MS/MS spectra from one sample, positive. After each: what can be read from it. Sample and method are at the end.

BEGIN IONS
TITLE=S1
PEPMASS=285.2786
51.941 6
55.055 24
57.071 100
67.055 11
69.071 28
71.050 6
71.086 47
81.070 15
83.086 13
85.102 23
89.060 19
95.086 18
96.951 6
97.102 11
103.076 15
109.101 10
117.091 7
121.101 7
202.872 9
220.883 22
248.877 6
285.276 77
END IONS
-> By mass alone: 117.091 C6H13O2+, 103.076 C5H11O2+, 97.102 C7H13+, 89.060 C4H9O2+, 85.102 C6H13+, 83.086 C6H11+, 81.070 C6H9+, 71.086 C5H11+, 71.050 C4H7O+, 69.071 C5H9+, 67.055 C5H7+. No formula scored well. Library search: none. Retention time: 0.0 min.

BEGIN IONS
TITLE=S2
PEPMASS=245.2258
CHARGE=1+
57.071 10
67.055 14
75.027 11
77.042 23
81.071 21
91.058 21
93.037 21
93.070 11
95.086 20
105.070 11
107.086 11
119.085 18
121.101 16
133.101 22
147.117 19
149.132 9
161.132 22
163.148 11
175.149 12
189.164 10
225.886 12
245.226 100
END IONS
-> The ion is C18H29+. Retention time: 0.1 min.
Peaks: 245.226 = C18H29+ precursor | 189.164 = C14H21+ loss of C4H8 | 175.149 = C13H19+ loss of C5H10 | 163.148 = C12H19+ loss of C6H10 | 161.132 = C12H17+ loss of C6H12 | 149.132 = C11H17+ loss of C7H12 | 147.117 = C11H15+ loss of C7H14 | 133.101 = C10H13+ loss of C8H16 | 121.101 = C9H13+ loss of C9H16 | 119.085 = C9H11+ loss of C9H18 | 107.086 = C8H11+ loss of C10H18 | 105.070 = C8H9+ loss of C10H20 | 95.086 = C7H11+ loss of C11H18 | 93.070 = C7H9+ loss of C11H20 | 81.071 = C6H9+ loss of C12H20 | 67.055 = C5H7+ loss of C13H22 | 57.071 = C4H9+ loss of C14H20
Ranked candidates for C18H30O [M+H-H2O]+: 44% octadeca-7,9,12,15-tetraen-6-ol, CCC=CCC=CCC=CC=CC(O)CCCCC | 6% octadeca-3,6,10,12-tetraen-9-ol, CCC=CCC=CCC(O)C=CC=CCCCCC | 4% octadeca-4,6,9,12-tetraen-3-ol, CCCCCC=CCC=CCC=CC=CC(O)CC | 46% not listed

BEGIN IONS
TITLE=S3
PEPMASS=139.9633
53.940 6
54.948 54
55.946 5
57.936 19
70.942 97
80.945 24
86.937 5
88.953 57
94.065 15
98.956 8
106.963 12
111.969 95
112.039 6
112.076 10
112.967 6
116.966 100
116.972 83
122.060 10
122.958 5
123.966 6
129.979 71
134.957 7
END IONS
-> Likely inorganic or metal-containing ion. Retention time: 0.1 min.

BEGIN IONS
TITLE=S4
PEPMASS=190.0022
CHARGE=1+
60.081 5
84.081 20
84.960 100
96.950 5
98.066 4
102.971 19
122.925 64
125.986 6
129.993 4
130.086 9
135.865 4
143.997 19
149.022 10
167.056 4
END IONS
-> Likely inorganic or metal-containing ion. Retention time: 0.7 min.

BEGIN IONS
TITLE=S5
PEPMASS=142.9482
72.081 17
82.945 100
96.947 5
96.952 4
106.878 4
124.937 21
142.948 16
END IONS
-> Losses from the precursor: H2O to 124.937. No formula scored well. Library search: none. Retention time: 0.8 min.

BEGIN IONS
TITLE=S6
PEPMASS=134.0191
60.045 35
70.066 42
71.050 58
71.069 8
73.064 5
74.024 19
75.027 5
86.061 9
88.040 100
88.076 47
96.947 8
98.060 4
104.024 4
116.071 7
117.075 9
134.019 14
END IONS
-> No formula scored well. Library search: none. Retention time: 0.8 min.

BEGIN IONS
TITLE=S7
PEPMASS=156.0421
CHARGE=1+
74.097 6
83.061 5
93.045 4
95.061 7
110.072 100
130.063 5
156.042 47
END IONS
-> No formula scored well. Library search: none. Retention time: 0.8 min.

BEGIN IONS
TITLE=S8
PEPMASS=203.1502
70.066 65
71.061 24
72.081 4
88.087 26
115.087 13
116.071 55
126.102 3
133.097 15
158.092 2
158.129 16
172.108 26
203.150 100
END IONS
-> Tentatively Symmetric dimethylarginine, CN=C(NC)NCCCC(N)C(=O)O (C8H18N4O2, [M+H]+). Likely class: Carboxylic acids and derivatives. Retention time: 0.9 min.
Peaks: 203.150 = C8H19N4O2+ precursor | 172.108 = C7H14N3O2+ loss of CH5N | 158.129 = C7H16N3O+ loss of CH3NO | 133.097 = C5H13N2O2+ loss of C3H6N2 | 126.102 = C6H12N3+ loss of C2H7NO2 | 116.071 = C5H10NO2+ loss of C3H9N3 | 115.087 = C5H11N2O+ loss of C3H8N2O | 88.087 = C3H10N3+ loss of C5H9NO2 | 72.081 = C4H10N+ loss of C4H9N3O2 | 71.061 = C3H7N2+ loss of C5H12N2O2 | 70.066 = C4H8N+ loss of C4H11N3O2
Ranked candidates for C8H18N4O2 [M+H]+: 52% Symmetric dimethylarginine, CN=C(NC)NCCCC(N)C(=O)O | 12% N,N-dimethylarginine, [H]N=C(NCCCC(N)C(=O)O)N(C)C | 36% not listed

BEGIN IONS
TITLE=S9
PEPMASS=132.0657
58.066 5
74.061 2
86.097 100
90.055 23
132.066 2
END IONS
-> The ion is C5H10NO3+. May be an in-source fragment. Much of the strong signal is not assigned to this ion. Retention time: 1.1 min.

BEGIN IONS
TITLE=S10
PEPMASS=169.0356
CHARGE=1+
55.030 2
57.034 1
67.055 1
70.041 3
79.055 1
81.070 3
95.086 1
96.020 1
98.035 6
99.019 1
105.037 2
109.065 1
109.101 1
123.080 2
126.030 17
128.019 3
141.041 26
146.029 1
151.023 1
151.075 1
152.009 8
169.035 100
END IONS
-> Likely Uric acid, O=c1[nH]c(=O)c2[nH]c(O)nc2[nH]1 (C5H4N4O3, [M+H]+). Likely class: Imidazopyrimidines. Retention time: 1.5 min.
Peaks: 169.035 = C5H5N4O3+ precursor | 141.041 = C4H5N4O2+ loss of CO | 126.030 = C4H4N3O2+ loss of HNCO | 99.019 = C3H3N2O2+ loss of C2H2N2O | 98.035 = C3H4N3O+ loss of C2HNO2 | 96.020 = C3H2N3O+ loss of C2H3NO2 | 55.030 = C2H3N2+ loss of C3H2N2O3
Ranked candidates for C5H4N4O3 [M+H]+: 86% Uric acid, O=c1[nH]c(=O)c2[nH]c(O)nc2[nH]1 | 4% 2,4-dihydro-1H-pyrazolo[4,3-d]pyrimidine-3,5,7-trione, O=c1[nH]c(=O)c2[nH][nH]c(=O)c2[nH]1 | 10% not listed

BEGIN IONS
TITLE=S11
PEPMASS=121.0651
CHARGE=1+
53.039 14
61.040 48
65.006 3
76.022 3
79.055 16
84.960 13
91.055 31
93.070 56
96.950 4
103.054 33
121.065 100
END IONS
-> Ion formula probably C8H9O+. This scan alone may not settle the call. Retention time: 2.4 min.
Peaks: 121.065 = C8H9O+ precursor | 103.054 = C8H7+ loss of H2O | 93.070 = C7H9+ loss of CO | 91.055 = C7H7+ loss of CH2O | 79.055 = C6H7+ loss of C2H2O | 53.039 = C4H5+ loss of C4H4O

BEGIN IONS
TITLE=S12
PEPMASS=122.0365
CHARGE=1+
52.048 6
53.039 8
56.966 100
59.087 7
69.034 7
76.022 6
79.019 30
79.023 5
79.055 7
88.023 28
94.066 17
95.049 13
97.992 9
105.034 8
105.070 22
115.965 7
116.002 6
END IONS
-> By mass alone: 79.019 C5H3O+, 69.034 C4H5O+. No formula scored well. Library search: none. Retention time: 2.5 min.

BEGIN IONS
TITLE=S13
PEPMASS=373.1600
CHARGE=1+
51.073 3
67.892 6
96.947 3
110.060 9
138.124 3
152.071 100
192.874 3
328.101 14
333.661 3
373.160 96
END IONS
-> By mass alone: 110.060 C6H8NO+. Ranked ion formulas (unconfirmed): C16H25N2O8+ (46% of fragment height). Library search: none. Retention time: 4.5 min.

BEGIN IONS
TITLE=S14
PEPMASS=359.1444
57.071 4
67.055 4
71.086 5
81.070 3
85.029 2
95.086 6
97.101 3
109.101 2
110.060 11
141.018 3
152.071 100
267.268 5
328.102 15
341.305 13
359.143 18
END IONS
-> Ion formula probably C15H23N2O8+. Retention time: 4.5 min.
Peaks: 359.143 = C15H23N2O8+ precursor | 152.071 = C8H10NO2+ | 110.060 = C6H8NO+ | 95.086 = C7H11+ | 71.086 = C5H11+
Ranked candidates for C15H19NO8 [M+NH4]+: 8% COC(=O)C1OC(Oc2ccc(NC(C)=O)cc2)C(O)C(O)C1O (in silico) | 3% COC1C(C(=O)O)OC(Oc2ccc(NC(C)=O)cc2)C(O)C1O (in silico) | 89% not listed

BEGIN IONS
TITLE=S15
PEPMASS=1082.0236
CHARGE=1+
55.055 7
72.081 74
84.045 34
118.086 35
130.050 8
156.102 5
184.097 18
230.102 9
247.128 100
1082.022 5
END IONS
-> By mass alone: 130.050 C5H8NO3+, 118.086 C5H12NO2+, 84.045 C4H6NO+, 72.081 C4H10N+. No formula scored well. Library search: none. Retention time: 4.7 min.

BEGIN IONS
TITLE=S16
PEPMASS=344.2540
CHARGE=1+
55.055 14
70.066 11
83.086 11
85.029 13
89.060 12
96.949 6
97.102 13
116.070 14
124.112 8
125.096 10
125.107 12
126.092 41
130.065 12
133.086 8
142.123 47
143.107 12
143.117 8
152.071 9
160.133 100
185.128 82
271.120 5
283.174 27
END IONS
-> Ion formula probably C17H34N3O4+. Retention time: 4.8 min.
Peaks: 185.128 = C9H17N2O2+ loss of C8H17NO2 | 160.133 = C8H18NO2+ loss of C9H16N2O2 | 152.071 = C8H10NO2+ loss of C9H24N2O2 | 143.117 = C7H15N2O+ | 143.107 = C8H15O2+ | 142.123 = C8H16NO+ | 130.065 = C9H8N+ | 126.092 = C7H12NO+ | 125.107 = C7H13N2+ | 125.096 = C8H13O+ | 124.112 = C8H14N+ | 116.070 = C5H10NO2+ | 97.102 = C7H13+ | 85.029 = C4H5O2+ | 83.086 = C6H11+ | 70.066 = C4H8N+ | 55.055 = C4H7+

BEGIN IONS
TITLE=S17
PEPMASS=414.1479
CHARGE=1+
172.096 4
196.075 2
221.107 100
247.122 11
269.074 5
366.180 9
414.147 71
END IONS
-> C21H24N3O4S+; most likely C21H23N3O4S as [M+H]+. No structure assigned. Retention time: 5.3 min.

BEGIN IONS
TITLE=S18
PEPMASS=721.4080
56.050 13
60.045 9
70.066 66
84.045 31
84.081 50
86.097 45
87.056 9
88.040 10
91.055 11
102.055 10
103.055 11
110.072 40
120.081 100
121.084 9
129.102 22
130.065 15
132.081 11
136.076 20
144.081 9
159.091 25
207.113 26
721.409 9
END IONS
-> By mass alone: 136.076 C8H10NO+, 132.081 C9H10N+, 130.065 C9H8N+, 129.102 C6H13N2O+, 120.081 C8H10N+, 110.072 C5H8N3+, 103.055 C8H7+, 102.055 C4H8NO2+, 91.055 C7H7+, 88.040 C3H6NO2+, 87.056 C3H7N2O+, 86.097 C5H12N+, 84.081 C5H10N+, 84.045 C4H6NO+, 70.066 C4H8N+. No formula scored well. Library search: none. Retention time: 5.6 min.

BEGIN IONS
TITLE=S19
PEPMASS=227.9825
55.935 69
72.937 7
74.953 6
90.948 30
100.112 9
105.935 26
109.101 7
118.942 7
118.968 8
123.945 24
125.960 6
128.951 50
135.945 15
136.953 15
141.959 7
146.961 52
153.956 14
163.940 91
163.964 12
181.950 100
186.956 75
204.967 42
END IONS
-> Likely inorganic or metal-containing ion. Retention time: 5.9 min.

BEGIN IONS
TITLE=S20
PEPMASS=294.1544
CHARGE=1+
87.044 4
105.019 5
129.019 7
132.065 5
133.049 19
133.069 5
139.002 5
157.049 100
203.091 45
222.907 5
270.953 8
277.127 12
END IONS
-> Likely Triethyl citrate, CCOC(=O)CC(O)(CC(=O)OCC)C(=O)OCC (C12H20O7, [M+NH4]+). Retention time: 6.7 min.
Peaks: 157.049 = C7H9O4+ loss of C5H15NO3 | 133.049 = C5H9O4+ loss of C7H15NO3 | 129.019 = C5H5O4+ loss of C7H19NO3 | 105.019 = C3H5O4+ loss of C9H19NO3
Ranked candidates for C12H20O7 [M+NH4]+: 86% Triethyl citrate, CCOC(=O)CC(O)(CC(=O)OCC)C(=O)OCC | 14% not listed

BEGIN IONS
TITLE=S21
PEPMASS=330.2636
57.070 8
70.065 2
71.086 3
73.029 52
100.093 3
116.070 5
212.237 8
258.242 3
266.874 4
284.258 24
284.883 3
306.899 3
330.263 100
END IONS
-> The ion is C18H36NO4+. This scan alone may not settle the call. Retention time: 7.8 min.
Peaks: 330.263 = C18H36NO4+ precursor | 116.070 = C5H10NO2+ | 73.029 = C3H5O2+ | 71.086 = C5H11+ | 70.065 = C4H8N+ | 57.070 = C4H9+

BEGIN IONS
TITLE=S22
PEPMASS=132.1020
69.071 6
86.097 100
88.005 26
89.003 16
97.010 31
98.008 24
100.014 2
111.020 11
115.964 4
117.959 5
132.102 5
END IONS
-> C6H14NO2+; most likely C6H13NO2 as [M+H]+. No structure assigned. Much of the strong signal is not assigned to this ion. Retention time: 8.7 min.

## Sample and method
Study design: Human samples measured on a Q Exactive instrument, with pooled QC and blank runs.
Sample metadata: method: Q Exactive; run type: pooled QC
Study: data grenoble-08-06-2020-blabla
Keywords: chu
